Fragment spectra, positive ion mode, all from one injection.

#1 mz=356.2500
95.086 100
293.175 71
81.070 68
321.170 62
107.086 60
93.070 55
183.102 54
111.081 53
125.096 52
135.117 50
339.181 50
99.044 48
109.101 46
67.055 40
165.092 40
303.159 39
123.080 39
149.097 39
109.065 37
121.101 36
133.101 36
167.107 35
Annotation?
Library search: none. Formula: undetermined. Fragments with one fitting formula: 149.097 C10H13O+, 111.081 C7H11O+, 109.101 C8H13+, 107.086 C8H11+, 95.086 C7H11+, 93.070 C7H9+, 81.070 C6H9+, 67.055 C5H7+. Retention 220 s.

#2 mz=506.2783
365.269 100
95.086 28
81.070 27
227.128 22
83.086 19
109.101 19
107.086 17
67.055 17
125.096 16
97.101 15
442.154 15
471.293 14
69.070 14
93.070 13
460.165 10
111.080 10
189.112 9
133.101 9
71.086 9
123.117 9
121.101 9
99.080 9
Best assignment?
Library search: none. Formula candidates: C24H44NO8S+ (87% of fragment height). Fragments with one fitting formula: 123.117 C9H15+, 109.101 C8H13+, 107.086 C8H11+, 97.101 C7H13+, 95.086 C7H11+, 93.070 C7H9+, 83.086 C6H11+, 81.070 C6H9+, 71.086 C5H11+, 69.070 C5H9+, 67.055 C5H7+. Retention 308 s.

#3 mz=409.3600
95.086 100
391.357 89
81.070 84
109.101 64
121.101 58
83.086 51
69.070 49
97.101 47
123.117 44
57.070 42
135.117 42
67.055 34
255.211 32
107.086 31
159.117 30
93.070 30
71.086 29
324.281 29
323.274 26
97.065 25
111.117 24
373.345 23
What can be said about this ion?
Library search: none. Formula: undetermined. Fragments with one fitting formula: 159.117 C12H15+, 123.117 C9H15+, 111.117 C8H15+, 109.101 C8H13+, 107.086 C8H11+, 97.101 C7H13+, 95.086 C7H11+, 93.070 C7H9+, 83.086 C6H11+, 81.070 C6H9+, 71.086 C5H11+, 69.070 C5H9+, 67.055 C5H7+, 57.070 C4H9+. Retention 362 s.

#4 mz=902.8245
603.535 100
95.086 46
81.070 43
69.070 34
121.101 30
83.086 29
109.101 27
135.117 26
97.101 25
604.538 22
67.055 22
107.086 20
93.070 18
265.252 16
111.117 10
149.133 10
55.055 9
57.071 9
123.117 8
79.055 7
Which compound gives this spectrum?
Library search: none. Formula: undetermined. Fragments with one fitting formula: 149.133 C11H17+, 123.117 C9H15+, 111.117 C8H15+, 109.101 C8H13+, 107.086 C8H11+, 97.101 C7H13+, 95.086 C7H11+, 93.070 C7H9+, 83.086 C6H11+, 81.070 C6H9+, 79.055 C6H7+, 69.070 C5H9+, 67.055 C5H7+, 57.071 C4H9+, 55.055 C4H7+. Retention 415 s.

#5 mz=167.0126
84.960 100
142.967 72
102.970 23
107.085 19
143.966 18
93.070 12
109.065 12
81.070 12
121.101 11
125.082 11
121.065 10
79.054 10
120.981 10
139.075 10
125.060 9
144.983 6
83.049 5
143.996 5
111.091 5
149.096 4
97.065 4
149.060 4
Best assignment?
Reads as inorganic or metal-containing ion. A better scan would help confirm this. Retention 540 s.

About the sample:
Organism: Homo sapiens
Instrument: Q Exactive
Extract: ethanol-water (9:1)
Clinical group: healthy
Method: C18 positive ESI, Q Exactive
Material: vagina
Dataset: Amerindians UrbanizationGradient
